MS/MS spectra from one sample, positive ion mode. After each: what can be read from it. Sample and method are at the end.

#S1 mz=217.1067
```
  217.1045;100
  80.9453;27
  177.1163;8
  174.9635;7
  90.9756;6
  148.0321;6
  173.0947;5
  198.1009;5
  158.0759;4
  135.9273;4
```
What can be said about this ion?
Likely inorganic or metal-containing ion. This scan alone may not settle the call. RT 14.5 min.

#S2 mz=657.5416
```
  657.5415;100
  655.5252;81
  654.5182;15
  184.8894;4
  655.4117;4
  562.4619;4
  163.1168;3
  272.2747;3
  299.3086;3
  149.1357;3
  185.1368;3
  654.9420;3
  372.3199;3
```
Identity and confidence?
Ion formula probably C40H74NaO5+. This scan alone may not settle the call. RT 14.5 min.

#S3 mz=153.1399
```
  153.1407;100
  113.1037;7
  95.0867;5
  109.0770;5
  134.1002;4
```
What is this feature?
Ion formula probably C9H17N2+. RT 14.5 min.

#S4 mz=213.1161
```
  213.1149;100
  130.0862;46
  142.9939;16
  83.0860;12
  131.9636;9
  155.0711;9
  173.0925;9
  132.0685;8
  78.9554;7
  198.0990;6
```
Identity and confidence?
Ion formula probably C12H13N4+. This scan alone may not settle the call. RT 14.5 min.

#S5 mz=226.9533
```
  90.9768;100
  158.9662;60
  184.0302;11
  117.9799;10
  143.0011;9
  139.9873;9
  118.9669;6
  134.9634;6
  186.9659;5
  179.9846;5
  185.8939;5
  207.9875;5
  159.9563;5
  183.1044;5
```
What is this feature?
Likely inorganic or metal-containing ion. RT 14.6 min.

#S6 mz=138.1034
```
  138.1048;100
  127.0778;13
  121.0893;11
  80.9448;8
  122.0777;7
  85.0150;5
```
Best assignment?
Ion formula probably C7H12N3+. RT 14.6 min.

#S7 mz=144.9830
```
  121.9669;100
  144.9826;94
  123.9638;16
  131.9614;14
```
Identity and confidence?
Likely inorganic or metal-containing ion. RT 14.6 min.

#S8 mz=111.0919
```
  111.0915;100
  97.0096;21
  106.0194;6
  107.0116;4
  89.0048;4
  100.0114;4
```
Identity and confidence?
Ion formula probably C6H11N2+. This scan alone may not settle the call. RT 14.6 min.

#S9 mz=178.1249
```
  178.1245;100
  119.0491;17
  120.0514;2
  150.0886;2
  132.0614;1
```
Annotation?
Ion formula probably C11H16NO+. RT 14.6 min.
Assigned peaks: m/z 119.0491 C8H7O+ (loss of C3H9N); m/z 178.1245 precursor

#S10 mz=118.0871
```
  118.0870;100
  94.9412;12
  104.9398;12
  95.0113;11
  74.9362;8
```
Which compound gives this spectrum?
Ion formula probably C5H12NO2+. RT 14.7 min.

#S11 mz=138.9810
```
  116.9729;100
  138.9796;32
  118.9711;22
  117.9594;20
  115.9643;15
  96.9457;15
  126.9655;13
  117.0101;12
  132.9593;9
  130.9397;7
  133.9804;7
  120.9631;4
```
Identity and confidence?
Likely inorganic or metal-containing ion. RT 14.7 min.

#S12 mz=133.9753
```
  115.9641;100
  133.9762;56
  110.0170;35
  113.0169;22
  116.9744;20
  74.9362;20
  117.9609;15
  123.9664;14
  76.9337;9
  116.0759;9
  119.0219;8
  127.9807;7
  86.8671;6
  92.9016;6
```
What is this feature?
Likely inorganic or metal-containing ion. RT 14.7 min.

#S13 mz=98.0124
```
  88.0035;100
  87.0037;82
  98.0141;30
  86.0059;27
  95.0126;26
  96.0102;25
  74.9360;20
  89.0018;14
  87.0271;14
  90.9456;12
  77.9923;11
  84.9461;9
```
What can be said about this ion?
Ion formula probably C2H3F2O2+. What was isolated is the M+1 isotope of that ion. RT 14.7 min.

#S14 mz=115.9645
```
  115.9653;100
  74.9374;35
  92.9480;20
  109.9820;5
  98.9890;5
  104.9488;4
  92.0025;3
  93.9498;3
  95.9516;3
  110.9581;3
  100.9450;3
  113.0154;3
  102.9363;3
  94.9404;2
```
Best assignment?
Likely inorganic or metal-containing ion. RT 14.7 min.

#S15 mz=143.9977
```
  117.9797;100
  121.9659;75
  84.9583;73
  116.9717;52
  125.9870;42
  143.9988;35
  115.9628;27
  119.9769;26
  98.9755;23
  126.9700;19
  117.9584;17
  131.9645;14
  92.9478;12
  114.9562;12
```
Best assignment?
Likely inorganic or metal-containing ion. RT 14.7 min.

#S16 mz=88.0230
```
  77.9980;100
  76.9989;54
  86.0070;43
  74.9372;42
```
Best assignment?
Composition C3H6NS+; not identified further. This scan alone may not settle the call. RT 14.8 min.

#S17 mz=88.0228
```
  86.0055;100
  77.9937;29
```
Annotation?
Composition C3H6NS+; not identified further. This scan alone may not settle the call. RT 14.8 min.

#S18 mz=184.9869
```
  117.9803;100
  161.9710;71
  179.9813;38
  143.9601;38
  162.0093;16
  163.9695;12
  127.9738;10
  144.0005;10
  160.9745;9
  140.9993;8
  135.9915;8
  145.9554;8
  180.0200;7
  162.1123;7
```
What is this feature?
Likely inorganic or metal-containing ion. RT 14.8 min.

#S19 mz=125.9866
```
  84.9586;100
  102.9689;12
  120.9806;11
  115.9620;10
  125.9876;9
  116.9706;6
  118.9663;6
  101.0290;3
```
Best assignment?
Likely inorganic or metal-containing ion. RT 14.8 min.

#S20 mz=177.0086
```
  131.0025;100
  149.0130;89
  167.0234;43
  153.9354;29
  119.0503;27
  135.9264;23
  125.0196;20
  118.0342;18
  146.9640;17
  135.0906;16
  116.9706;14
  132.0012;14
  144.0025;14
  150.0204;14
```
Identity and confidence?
Likely metal adduct ion. This scan alone may not settle the call. RT 14.8 min.

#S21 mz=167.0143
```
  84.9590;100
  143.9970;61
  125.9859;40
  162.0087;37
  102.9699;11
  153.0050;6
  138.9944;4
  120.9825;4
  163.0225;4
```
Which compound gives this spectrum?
Likely manganese adduct ion: MnC6H10NO+. RT 14.8 min.

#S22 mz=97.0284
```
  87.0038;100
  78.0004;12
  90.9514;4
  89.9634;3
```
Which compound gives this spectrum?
Ion formula probably C5H5O2+. This scan alone may not settle the call. Much of the strong signal is not assigned to this ion. RT 14.8 min.

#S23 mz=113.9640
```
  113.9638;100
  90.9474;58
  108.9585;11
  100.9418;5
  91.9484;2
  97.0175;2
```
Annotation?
Likely inorganic or metal-containing ion. RT 14.8 min.

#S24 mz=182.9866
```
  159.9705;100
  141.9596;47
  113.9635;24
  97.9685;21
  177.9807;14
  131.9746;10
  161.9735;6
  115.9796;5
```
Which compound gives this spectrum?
Likely inorganic or metal-containing ion. RT 14.8 min.

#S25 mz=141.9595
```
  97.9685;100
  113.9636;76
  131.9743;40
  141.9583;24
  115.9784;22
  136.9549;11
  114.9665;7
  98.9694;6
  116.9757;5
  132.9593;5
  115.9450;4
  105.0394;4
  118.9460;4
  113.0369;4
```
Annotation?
Likely inorganic or metal-containing ion. RT 14.8 min.

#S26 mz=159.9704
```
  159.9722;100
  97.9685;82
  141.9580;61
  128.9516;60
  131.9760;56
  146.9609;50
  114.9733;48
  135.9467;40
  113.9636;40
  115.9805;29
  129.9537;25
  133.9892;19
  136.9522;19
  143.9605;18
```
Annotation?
Ion formula probably C4H2NO4S+. This scan alone may not settle the call. RT 14.9 min.

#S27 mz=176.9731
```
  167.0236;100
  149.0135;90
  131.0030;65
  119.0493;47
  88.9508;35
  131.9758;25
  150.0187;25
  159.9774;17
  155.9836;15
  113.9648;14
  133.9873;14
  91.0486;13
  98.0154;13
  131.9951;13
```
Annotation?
Ion formula probably CH7O6P2+. This scan alone may not settle the call. Much of the strong signal is not assigned to this ion. RT 14.9 min.

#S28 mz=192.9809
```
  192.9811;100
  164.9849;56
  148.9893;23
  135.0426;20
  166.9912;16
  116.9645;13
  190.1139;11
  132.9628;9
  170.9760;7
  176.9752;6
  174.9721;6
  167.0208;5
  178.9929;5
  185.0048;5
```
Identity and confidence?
Ion formula probably C5H5O6S+. This scan alone may not settle the call. RT 14.9 min.
Assigned peaks: m/z 116.9645 C3HO3S+ (loss of C2H4O3); m/z 148.9893 C4H5O4S+ (loss of CO2); m/z 164.9849 C4H5O5S+ (loss of CO); m/z 174.9721 C5H3O5S+ (loss of H2O); m/z 192.9811 precursor

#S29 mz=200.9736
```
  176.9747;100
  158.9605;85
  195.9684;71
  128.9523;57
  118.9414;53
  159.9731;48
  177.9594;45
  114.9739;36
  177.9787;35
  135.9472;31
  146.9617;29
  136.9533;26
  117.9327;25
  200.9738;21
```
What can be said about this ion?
Likely inorganic or metal-containing ion. RT 14.9 min.

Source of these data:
Sample origin: Mus musculus
Instrument: maXis
Preparation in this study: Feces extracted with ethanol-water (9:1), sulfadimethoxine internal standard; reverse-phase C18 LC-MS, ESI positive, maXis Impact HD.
Sample: material: feces; health: NASH, obese, no b or t cells; antibiotics: none; time: 6 months; method: reverse phase C18, ESI positive, maXis Impact HD; treatment: high-fat diet; strain: C57Bl/6; extract: ethanol-water (9:1)
Data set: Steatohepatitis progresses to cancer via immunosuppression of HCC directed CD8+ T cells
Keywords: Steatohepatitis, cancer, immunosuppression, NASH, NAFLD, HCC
